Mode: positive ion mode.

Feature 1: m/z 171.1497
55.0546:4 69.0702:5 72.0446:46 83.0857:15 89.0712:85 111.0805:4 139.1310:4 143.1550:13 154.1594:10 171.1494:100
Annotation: Mass differences fit CO to 143.1550. Fragments: 143.1550 C8H19N2+, 89.0712 C3H9N2O+, 83.0857 C6H11+, 72.0446 C3H6NO+. Tentatively 3-Cyclohexyl-1,1-dimethylurea, CN(C)C(=O)NC1CCCCC1 (C9H18N2O, [M+H]+). RT = 710 s.
Possible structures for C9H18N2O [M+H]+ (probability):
- 3-Cyclohexyl-1,1-dimethylurea, CN(C)C(=O)NC1CCCCC1 0.63
- none of these 0.37

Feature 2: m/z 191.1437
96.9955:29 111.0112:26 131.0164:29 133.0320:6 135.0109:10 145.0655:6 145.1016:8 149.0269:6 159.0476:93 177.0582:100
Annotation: Best ion formula, uncertain: C13H19O+. Some main peaks are unassigned, so the spectrum may be mixed. RT = 708 s

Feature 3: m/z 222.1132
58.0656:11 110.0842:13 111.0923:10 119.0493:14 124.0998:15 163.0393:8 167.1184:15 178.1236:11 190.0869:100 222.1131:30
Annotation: Mass differences fit CH4O to 190.0869, CO2 to 178.1236. Main product ions: 190.0869 C11H12NO2+, 178.1236 C11H16NO+, 119.0493 C8H7O+, 58.0656 C3H8N+. Likely formula C12H15NO3 ([M+H]+, ion C12H16NO3+). RT = 709 s

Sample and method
Instrument: Q Exactive
Preparation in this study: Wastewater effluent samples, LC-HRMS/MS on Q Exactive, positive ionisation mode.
Study design: Swiss wastewater treatment plant effluent samples were measured by LC-HRMS/MS for retrospective non-target analysis in regulatory water monitoring. Samples come from many plants collected in two different weeks.
Sample: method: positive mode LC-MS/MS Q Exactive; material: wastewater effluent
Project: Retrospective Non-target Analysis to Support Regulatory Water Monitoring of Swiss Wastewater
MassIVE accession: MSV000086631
